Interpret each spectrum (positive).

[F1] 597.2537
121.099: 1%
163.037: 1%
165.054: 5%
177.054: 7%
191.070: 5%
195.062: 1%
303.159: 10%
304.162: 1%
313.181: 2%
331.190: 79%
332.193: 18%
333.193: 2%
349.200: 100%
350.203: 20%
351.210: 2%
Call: Best ion formula, uncertain: C26H46NO10S2+. What was isolated is the M+1 isotope of that ion. Eluted at 4.3 min.

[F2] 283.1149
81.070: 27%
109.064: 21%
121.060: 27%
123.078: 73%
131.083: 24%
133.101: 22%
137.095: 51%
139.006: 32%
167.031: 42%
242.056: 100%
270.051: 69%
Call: Low-mass fragments fit 133.101 C10H13+, 81.070 C6H9+. No confident formula. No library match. Eluted at 6.0 min.

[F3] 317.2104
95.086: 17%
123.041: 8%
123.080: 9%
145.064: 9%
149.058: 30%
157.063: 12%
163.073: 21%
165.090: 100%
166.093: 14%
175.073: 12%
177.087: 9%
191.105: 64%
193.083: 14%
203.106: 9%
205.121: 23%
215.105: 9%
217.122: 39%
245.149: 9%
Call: Ion C20H29O3+, likely [M+H]+ of C20H28O3; structure open. Eluted at 7.7 min.
Peak assignments: 95.086 = C7H11+ | 123.080 = C8H11O+ | 145.064 = C10H9O+ | 149.058 = C9H9O2+ | 157.063 = C11H9O+ | 163.073 = C10H11O2+ | 165.090 = C10H13O2+ | 175.073 = C11H11O2+ | 191.105 = C12H15O2+ | 203.106 = C13H15O2+ | 205.121 = C13H17O2+ | 215.105 = C14H15O2+ | 217.122 = C14H17O2+
Ranked candidates for C20H28O3 [M+H]+: 11-Hydroxysugiol, CC(C)c1cc2c(c(O)c1O)C1(C)CCCC(C)(C)C1CC2=O: 11% | CC(C)c1cc2c(c(O)c1O)C1(C)CCCC(C)(C)C1C(=O)C2: 5% | 20-deoxocarnosol, CC(C)c1cc2c(c(O)c1O)C13CCCC(C)(C)C1CC2OC3: 5% | CC(C)c1cc2c(c(O)c1O)CCC1C(C)(C)CC(=O)CC21C: 5% | Rosmaridiphenol, CC(C)c1cc2c(c(O)c1O)C(=O)C1CCCC(C)(C)C1CC2: 4% | other: 70%

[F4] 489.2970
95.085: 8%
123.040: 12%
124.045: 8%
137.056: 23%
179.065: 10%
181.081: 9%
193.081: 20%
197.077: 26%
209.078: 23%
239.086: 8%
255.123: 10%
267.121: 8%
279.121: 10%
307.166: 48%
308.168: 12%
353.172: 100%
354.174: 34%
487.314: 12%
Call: Low-mass fragments fit 95.085 C7H11+. No confident formula. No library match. Eluted at 9.3 min.

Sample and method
Source given for the study: food metagenome
MS platform: maXis
Preparation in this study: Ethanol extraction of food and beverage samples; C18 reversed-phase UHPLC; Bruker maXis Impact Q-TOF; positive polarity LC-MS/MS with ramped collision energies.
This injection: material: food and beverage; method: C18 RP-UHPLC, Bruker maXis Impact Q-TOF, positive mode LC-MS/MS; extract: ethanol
Data set: Global Foodomics dataset 3500
Keywords: food
